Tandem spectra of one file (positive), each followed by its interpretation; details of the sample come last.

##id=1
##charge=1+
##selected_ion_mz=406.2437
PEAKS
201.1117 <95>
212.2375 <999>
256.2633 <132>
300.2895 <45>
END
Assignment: No confident formula. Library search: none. Retention 9.2 min.

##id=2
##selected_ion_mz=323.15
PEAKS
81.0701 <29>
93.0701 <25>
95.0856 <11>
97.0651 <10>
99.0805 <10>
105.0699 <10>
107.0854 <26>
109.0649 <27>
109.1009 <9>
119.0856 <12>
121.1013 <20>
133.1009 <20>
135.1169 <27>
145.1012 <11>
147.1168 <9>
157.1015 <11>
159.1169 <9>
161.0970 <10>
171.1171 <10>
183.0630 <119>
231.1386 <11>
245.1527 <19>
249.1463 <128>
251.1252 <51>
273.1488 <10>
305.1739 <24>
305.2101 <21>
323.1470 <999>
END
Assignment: Small ions: 135.1169 C10H15+, 133.1009 C10H13+, 121.1013 C9H13+, 119.0856 C9H11+, 109.0649 C7H9O+, 107.0854 C8H11+, 93.0701 C7H9+, 81.0701 C6H9+. No confident formula. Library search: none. Retention 9.2 min.

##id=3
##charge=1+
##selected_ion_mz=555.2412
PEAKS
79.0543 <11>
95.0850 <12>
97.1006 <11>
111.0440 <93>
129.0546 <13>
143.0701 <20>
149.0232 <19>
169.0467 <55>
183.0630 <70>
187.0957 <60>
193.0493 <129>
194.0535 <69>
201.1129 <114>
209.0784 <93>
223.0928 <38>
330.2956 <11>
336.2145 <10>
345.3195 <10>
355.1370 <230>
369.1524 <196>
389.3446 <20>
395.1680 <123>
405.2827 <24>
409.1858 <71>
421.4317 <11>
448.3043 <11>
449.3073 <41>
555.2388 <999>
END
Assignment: Small ions: 143.0701 C7H11O3+, 129.0546 C6H9O3+, 111.0440 C6H7O2+, 95.0850 C7H11+. No confident formula. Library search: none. Retention 9.4 min.

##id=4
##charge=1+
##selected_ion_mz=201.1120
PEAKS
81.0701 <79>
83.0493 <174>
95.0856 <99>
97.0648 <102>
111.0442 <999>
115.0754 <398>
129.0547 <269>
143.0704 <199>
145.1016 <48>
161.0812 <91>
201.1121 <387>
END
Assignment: Small ions: 161.0812 C7H13O4+, 143.0704 C7H11O3+, 129.0547 C6H9O3+, 115.0754 C6H11O2+, 111.0442 C6H7O2+, 97.0648 C6H9O+, 95.0856 C7H11+, 83.0493 C5H7O+. No confident formula. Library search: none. Retention 9.2 min.

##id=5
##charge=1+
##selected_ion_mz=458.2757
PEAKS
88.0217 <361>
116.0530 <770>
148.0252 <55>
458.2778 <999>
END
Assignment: No confident formula. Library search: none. Retention 9.3 min.

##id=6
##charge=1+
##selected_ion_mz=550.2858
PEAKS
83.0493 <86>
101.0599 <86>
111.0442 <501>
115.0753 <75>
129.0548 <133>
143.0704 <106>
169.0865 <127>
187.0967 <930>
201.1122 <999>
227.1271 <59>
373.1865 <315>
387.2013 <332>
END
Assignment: Small ions: 169.0865 C9H13O3+, 143.0704 C7H11O3+, 129.0548 C6H9O3+, 115.0753 C6H11O2+, 111.0442 C6H7O2+, 101.0599 C5H9O2+, 83.0493 C5H7O+. No confident formula. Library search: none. Retention 9.4 min.

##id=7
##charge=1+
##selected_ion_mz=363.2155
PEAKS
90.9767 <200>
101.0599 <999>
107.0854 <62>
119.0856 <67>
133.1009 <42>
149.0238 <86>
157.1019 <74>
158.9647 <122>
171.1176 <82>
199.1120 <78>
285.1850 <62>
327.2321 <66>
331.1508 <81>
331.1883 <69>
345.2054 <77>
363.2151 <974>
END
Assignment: Small ions: 171.1176 C13H15+, 157.1019 C12H13+, 119.0856 C9H11+, 107.0854 C8H11+, 101.0599 C5H9O2+. No confident formula. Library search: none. Retention 9.3 min.

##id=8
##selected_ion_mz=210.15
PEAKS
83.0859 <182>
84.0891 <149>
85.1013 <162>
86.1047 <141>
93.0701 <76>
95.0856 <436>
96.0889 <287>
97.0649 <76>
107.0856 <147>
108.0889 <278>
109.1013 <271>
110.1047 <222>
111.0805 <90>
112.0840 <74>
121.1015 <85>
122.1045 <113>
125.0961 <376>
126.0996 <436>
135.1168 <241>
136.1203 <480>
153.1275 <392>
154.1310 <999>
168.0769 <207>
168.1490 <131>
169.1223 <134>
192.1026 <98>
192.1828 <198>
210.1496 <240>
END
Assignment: Small ions: 153.1275 C10H17O+, 135.1168 C10H15+, 125.0961 C8H13O+, 109.1013 C8H13+, 107.0856 C8H11+, 95.0856 C7H11+, 85.1013 C6H13+, 83.0859 C6H11+. No confident formula. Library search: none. Retention 9.5 min.

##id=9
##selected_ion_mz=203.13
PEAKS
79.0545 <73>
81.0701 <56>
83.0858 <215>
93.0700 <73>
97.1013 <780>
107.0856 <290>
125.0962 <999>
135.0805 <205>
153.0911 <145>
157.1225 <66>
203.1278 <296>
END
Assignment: Small ions: 157.1225 C9H17O2+, 135.0805 C9H11O+, 125.0962 C8H13O+, 97.1013 C7H13+, 83.0858 C6H11+, 81.0701 C6H9+. No confident formula. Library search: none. Retention 9.3 min.

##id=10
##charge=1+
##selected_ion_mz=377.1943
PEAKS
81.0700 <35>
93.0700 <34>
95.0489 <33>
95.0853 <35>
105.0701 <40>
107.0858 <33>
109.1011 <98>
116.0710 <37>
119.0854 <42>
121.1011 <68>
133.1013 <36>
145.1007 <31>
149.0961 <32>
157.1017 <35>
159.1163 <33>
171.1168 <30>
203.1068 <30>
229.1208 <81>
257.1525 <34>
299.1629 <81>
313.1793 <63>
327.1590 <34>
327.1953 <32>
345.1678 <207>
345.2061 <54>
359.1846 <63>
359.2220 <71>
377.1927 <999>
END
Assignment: Small ions: 157.1017 C12H13+, 133.1013 C10H13+, 121.1011 C9H13+, 119.0854 C9H11+, 116.0710 C5H10NO2+, 109.1011 C8H13+, 105.0701 C8H9+, 95.0853 C7H11+. No confident formula. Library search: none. Retention 9.3 min.

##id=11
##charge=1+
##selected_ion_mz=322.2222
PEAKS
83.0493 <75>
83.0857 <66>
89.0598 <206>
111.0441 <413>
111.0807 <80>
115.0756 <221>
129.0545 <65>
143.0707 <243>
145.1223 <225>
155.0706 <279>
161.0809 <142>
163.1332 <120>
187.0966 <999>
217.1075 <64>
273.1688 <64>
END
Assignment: Small ions: 163.1332 C8H19O3+, 145.1223 C8H17O2+, 115.0756 C6H11O2+, 111.0807 C7H11O+, 111.0441 C6H7O2+, 89.0598 C4H9O2+, 83.0857 C6H11+, 83.0493 C5H7O+. No confident formula. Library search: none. Retention 9.4 min.

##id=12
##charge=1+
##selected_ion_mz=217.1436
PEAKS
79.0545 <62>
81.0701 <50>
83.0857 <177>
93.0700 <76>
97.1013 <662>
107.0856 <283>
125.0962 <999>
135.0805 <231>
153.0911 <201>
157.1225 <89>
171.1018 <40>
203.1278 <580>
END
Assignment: Small ions: 157.1225 C9H17O2+, 125.0962 C8H13O+, 97.1013 C7H13+, 83.0857 C6H11+, 81.0701 C6H9+. No confident formula. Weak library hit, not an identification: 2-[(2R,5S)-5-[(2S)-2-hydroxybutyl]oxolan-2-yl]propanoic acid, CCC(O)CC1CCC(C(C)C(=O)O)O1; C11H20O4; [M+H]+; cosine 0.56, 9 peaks. Retention 9.3 min.

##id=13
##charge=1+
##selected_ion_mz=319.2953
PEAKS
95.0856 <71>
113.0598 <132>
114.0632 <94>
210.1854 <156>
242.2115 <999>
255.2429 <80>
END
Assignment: Small ions: 113.0598 C6H9O2+, 95.0856 C7H11+. No confident formula. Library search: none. Retention 9.4 min.

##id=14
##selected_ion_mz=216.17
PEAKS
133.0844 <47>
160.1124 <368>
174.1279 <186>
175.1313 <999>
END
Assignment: No confident formula. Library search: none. Retention 9.3 min.

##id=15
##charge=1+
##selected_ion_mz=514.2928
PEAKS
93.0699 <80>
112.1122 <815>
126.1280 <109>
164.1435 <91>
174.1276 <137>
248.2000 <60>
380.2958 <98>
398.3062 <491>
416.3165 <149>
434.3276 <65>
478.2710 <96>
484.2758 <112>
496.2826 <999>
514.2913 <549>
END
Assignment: Small ions: 174.1276 C12H16N+, 164.1435 C11H18N+, 126.1280 C8H16N+, 112.1122 C7H14N+, 93.0699 C7H9+. No confident formula. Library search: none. Retention 9.3 min.

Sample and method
Source given for the study: environmental samples
Mass spectrometer: Q Exactive
Sample metadata: setting: coral reef; material: coral reef seawater dissolved organic matter; extract: PPL solid phase extraction
Data set: Coral Reef DOM - HRAMP
Repository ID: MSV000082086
